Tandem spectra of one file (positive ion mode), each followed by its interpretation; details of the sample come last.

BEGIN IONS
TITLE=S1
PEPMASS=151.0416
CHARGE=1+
55.0179 15 C3H3O+
68.9818 2
82.0133 4
86.9922 3
87.0436 100 C4H7O2+
100.0238 9
105.0027 3
110.0081 5
118.0342 3
119.0155 8 C4H7O2S+
128.0186 26
146.0291 5
END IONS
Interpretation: Ion C5H11O3S+, likely [M+H]+ of C5H10O3S; structure open. It comes off at 1.3 min.

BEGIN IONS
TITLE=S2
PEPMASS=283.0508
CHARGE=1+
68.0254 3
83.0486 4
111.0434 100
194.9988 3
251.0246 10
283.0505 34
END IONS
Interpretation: Formula candidates: C17H12ClO2+ (score 0.25, explains 83%). Neutral losses: CH4O to 251.0246. It comes off at 1.3 min.

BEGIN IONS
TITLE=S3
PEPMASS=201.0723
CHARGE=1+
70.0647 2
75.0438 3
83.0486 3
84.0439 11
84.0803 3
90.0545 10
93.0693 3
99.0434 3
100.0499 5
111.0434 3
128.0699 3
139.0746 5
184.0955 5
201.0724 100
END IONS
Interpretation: Low-mass fragments fit 128.0699 C6H10NO2+, 100.0499 C3H6N3O+, 84.0439 C4H6NO+, 75.0438 C3H7O2+, 70.0647 C4H8N+. It comes off at 1.3 min.

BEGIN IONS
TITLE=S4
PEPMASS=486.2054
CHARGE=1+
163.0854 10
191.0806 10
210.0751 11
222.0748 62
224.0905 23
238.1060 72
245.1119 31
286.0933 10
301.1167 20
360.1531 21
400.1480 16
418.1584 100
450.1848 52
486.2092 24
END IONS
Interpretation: Formula candidates: C21H32N3O10+ (score 0.37, explains 91%). Neutral losses: 2 H2O to 450.1848. It comes off at 1.3 min.

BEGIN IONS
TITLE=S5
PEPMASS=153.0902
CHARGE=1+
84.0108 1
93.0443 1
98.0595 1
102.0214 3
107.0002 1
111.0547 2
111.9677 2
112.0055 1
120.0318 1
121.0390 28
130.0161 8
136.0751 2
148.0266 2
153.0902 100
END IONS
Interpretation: Ion C9H13O2+, likely [M+H]+ of C9H12O2; structure open. It comes off at 1.3 min.

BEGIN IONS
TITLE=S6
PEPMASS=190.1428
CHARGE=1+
73.0518 6
84.0439 4 C4H6NO+
85.0279 3
88.0751 100 C4H10NO+
97.0642 3
113.0590 4 C6H9O2+
114.0907 5 C6H12NO+
116.0699 8 C5H10NO2+
123.0796 5 C8H11O+
132.1012 59 C6H14NO2+
158.0802 5
158.1166 3
172.0960 3
190.1394 4
END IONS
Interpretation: Ion C9H20NO3+, likely [M+H]+ of C9H19NO3; structure open. It comes off at 1.4 min.
Structure candidates for C9H19NO3 [M+H]+, most likely first: 0.13 4-(dimethylamino)-6-methoxy-2-methyloxan-3-ol, COC1CC(N(C)C)C(O)C(C)O1 | 0.87 none of these

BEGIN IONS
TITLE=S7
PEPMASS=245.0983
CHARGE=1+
72.0804 4
95.0486 12 C6H7O+
97.0644 3 C6H9O+
99.0435 3 C5H7O2+
107.0484 2 C7H7O+
125.0591 5 C7H9O2+
126.0542 3
127.0747 14 C7H11O2+
146.0805 4
153.0901 8 C9H13O2+
156.0644 3
165.0901 3
185.0913 4
245.0977 100 precursor
END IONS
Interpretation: Ion C9H18NaO6+, likely [M+Na]+ of C9H18O6; structure open. Another ion of the same compound would help confirm this. It comes off at 1.4 min.

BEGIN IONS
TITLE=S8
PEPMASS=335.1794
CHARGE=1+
58.0651 6 C3H8N+
59.0491 4 C3H7O+
88.0751 3 C4H10NO+
108.0802 3 C7H10N+
115.0383 3 C5H7O3+
159.1117 3 C7H15N2O2+
174.1112 3 C8H16NO3+
194.0801 4
226.1064 3 C11H16NO4+
233.1482 6 C10H21N2O4+
303.1555 5
304.1378 4 C13H22NO7+
317.1711 7
335.1788 100 precursor
END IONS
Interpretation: Tentative composition C14H27N2O7+. Another ion of the same compound would help confirm this. It comes off at 1.4 min.

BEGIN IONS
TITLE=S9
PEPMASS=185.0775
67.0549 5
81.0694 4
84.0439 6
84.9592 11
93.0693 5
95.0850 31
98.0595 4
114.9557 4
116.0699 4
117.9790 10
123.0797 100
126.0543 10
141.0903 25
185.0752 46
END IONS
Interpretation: Tentative composition C7H14NaO4+. The call may need more than this one scan. It comes off at 1.4 min.

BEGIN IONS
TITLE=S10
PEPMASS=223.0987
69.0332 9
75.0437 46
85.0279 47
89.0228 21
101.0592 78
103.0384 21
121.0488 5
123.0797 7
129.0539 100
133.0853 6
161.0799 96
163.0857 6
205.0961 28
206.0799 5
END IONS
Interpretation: Formula candidates: C9H19O4S+ (score 0.75, explains 74%). If right, neutral C9H18O4S, [M+H]+. If C9H19O4S+: fragment formulas: 161.0799 C7H13O4+, 133.0853 C6H13O3+, 129.0539 C6H9O3+, 123.0797 C8H11O+, 121.0488 C4H9O4+, 103.0384 C4H7O3+, 101.0592 C5H9O2+, 89.0228 C3H5O3+, 85.0279 C4H5O2+, 75.0437 C3H7O2+, 69.0332 C4H5O+. It comes off at 1.4 min.

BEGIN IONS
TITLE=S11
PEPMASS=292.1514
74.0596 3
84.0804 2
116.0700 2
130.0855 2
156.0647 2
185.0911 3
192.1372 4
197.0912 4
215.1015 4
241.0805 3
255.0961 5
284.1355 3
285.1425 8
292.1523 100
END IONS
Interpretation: Low-mass fragments fit 156.0647 C7H10NO3+, 130.0855 C6H12NO2+, 116.0700 C5H10NO2+, 84.0804 C5H10N+, 74.0596 C3H8NO+. It comes off at 1.4 min.

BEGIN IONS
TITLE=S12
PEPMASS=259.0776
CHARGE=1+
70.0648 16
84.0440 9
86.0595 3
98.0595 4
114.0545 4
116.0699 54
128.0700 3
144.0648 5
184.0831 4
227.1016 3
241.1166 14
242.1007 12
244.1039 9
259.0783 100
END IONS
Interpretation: Low-mass fragments fit 128.0700 C6H10NO2+, 116.0699 C5H10NO2+, 98.0595 C5H8NO+. It comes off at 1.4 min.

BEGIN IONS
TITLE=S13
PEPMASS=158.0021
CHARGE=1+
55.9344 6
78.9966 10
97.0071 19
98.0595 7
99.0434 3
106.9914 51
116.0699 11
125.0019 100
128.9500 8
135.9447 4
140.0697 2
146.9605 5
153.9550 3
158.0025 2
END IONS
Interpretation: Unknown. It comes off at 1.4 min.

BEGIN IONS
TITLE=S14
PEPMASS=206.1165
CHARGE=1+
74.0596 4 C3H8NO+
84.0803 3 C5H10N+
86.0595 3 C4H8NO+
86.0959 6 C5H12N+
88.0752 3 C4H10NO+
97.0643 2 C6H9O+
98.0595 4 C5H8NO+
102.0544 3 C4H8NO2+
112.0750 3 C6H10NO+
132.1012 2
142.0855 3 C7H12NO2+
156.1009 2 C8H14NO2+
174.1115 11
206.1164 100 precursor
END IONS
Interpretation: Composition C12H16NO2+; not identified further. It comes off at 1.5 min.

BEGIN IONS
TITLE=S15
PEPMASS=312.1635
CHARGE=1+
75.0437 45 C3H7O2+
115.0383 19 C5H7O3+
127.0383 43 C6H7O3+
139.0383 23 C7H7O3+
155.0330 44 C7H7O4+
167.0329 41 C8H7O4+
171.0643 23 C8H11O4+
185.0435 35
195.0276 12
199.0591 31 C9H11O5+
227.0540 26
245.0643 100
259.0800 49
277.0891 13
END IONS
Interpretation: Tentative composition C12H26NO8+. Another ion of the same compound would help confirm this. It comes off at 1.5 min.

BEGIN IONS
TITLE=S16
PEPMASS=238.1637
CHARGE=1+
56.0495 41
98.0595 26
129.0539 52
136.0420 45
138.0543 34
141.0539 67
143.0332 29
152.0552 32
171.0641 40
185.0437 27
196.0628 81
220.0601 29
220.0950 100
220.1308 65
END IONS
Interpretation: Low-mass fragments fit 56.0495 C3H6N+. It comes off at 1.5 min.

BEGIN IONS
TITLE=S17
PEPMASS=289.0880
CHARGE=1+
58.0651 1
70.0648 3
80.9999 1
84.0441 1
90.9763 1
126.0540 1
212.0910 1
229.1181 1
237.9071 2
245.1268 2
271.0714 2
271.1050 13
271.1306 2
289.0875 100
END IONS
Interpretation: Low-mass fragments fit 126.0540 C6H8NO2+, 84.0441 C4H6NO+, 70.0648 C4H8N+, 58.0651 C3H8N+. It comes off at 1.5 min.

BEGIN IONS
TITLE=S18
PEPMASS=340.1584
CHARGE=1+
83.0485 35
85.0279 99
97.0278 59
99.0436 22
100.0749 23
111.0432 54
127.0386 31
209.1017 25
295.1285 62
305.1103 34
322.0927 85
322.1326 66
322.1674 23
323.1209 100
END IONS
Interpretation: Low-mass fragments fit 127.0386 C6H7O3+, 111.0432 C6H7O2+, 100.0749 C5H10NO+, 99.0436 C5H7O2+, 97.0278 C5H5O2+, 85.0279 C4H5O2+, 83.0485 C5H7O+. It comes off at 1.5 min.

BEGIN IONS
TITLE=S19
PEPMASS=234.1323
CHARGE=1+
60.0443 26 C2H6NO+
83.0486 26 C5H7O+
99.0435 100 C5H7O2+
101.0591 16 C5H9O2+
110.0594 18 C6H8NO+
111.0434 49 C6H7O2+
125.0590 53 C7H9O2+
128.0698 29 C6H10NO2+
142.0855 36 C7H12NO2+
143.0695 35 C7H11O3+
160.0957 16 C7H14NO3+
184.0958 38 C9H14NO3+
202.1062 41 C9H16NO4+
210.9496 22
END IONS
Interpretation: [M+H]+ of C10H19NO5; a weak lead is N-(4-hydroxy-2,5-dimethoxy-6-methyloxan-3-yl)acetamide, COC1OC(C)C(OC)C(O)C1NC(C)=O or something close to it. It comes off at 1.5 min.

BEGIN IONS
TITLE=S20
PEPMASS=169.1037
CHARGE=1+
67.0539 17 C5H7+
81.0694 22 C6H9+
87.0258 22 C4H7S+
96.0438 10
101.0414 51 C5H9S+
109.1005 7 C8H13+
110.0594 10
111.0434 17
123.1161 13 C9H15+
127.0569 16 C7H11S+
127.0857 7
128.0698 20
152.0695 8
169.1042 100 precursor
END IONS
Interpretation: Tentative composition C10H17S+. The call may need more than this one scan. It comes off at 1.5 min.

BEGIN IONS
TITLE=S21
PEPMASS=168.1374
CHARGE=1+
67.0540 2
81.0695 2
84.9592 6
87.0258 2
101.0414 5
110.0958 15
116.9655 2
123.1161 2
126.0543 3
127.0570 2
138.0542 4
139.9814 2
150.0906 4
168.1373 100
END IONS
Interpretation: Composition C10H18NO+; not identified further. It comes off at 1.5 min.

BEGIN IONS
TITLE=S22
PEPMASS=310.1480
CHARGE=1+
87.0435 80 C4H7O2+
111.0432 49 C6H7O2+
113.0588 40 C6H9O2+
126.0542 92 C6H8NO2+
127.0381 45 C6H7O3+
127.0575 43
131.0697 59 C6H11O3+
248.1474 50 C11H22NO5+
265.1179 61
278.1187 49
292.0795 44
292.1191 100
292.1542 63
293.1126 84
END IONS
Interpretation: Composition C12H24NO8+; not identified further. Another ion of the same compound would help confirm this. It comes off at 1.6 min.

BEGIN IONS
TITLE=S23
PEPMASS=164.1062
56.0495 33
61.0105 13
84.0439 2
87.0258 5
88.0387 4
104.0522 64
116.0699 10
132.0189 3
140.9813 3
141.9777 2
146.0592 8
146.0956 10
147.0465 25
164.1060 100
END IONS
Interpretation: Ion C10H14NO+, likely [M+H]+ of C10H13NO; structure open. It comes off at 1.6 min.

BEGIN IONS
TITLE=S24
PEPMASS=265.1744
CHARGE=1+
83.0486 4 C5H7O+
84.0440 4
87.0434 3
111.0434 12 C6H7O2+
122.0706 6
126.0543 13 C6H8NO2+
128.0699 27 C6H10NO2+
152.0695 3
156.0649 3
170.0802 100 C8H12NO3+
188.0907 70 C8H14NO4+
205.0966 4
220.1163 10 C9H18NO5+
247.1065 12
END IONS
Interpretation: Ion C11H25N2O5+, likely [M+NH4]+ of C11H21NO5; structure open. It comes off at 1.6 min.

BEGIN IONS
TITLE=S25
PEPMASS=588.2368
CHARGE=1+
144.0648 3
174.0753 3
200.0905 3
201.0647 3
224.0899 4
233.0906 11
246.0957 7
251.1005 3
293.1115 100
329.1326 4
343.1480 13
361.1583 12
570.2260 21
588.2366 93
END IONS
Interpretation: Formula candidates: C25H38N3O13+ (score 0.46, explains 97%). Neutral losses: H2O to 570.2260. It comes off at 1.6 min.

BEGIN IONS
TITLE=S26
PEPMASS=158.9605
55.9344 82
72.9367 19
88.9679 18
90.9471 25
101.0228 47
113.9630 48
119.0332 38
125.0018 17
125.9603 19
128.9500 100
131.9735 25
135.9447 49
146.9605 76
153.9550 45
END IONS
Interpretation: Likely inorganic or metal-containing ion. It comes off at 1.6 min.

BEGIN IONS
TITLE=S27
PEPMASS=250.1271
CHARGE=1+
84.0439 29 C4H6NO+
98.0595 25 C5H8NO+
100.0751 33 C5H10NO+
113.0590 31 C6H9O2+
126.0543 83 C6H8NO2+
128.0699 34 C6H10NO2+
140.0698 37 C7H10NO2+
160.0960 63 C7H14NO3+
182.0801 24 C9H12NO3+
200.0907 32 C9H14NO4+
218.1007 50 C9H16NO5+
222.0424 100
226.9213 36
240.0529 56
END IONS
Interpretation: Ion C10H20NO6+, likely [M+H]+ of C10H19NO6; structure open. Class: Organooxygen compounds. It comes off at 1.6 min.

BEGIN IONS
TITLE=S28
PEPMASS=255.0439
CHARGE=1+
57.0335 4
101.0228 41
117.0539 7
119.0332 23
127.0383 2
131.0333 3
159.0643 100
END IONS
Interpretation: Formula candidates: C8H16O5PS+ (score 0.08, explains 76%). Low-mass fragments fit 101.0228 C4H5O3+. It comes off at 1.6 min.

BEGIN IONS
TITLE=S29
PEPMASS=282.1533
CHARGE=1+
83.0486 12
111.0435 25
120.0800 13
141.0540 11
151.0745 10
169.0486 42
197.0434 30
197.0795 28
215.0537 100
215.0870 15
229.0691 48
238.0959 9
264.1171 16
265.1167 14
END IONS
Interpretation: Composition C11H24NO7+; not identified further. Another ion of the same compound would help confirm this. It comes off at 1.6 min.

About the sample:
Source given for the study: environmental samples
Study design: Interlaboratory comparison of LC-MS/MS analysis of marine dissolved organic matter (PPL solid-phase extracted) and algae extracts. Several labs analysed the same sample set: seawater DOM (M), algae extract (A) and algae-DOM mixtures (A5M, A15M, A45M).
Material: algae extract 15% in marine DOM
Method: laboratory 30
Extract: PPL solid-phase extraction
Data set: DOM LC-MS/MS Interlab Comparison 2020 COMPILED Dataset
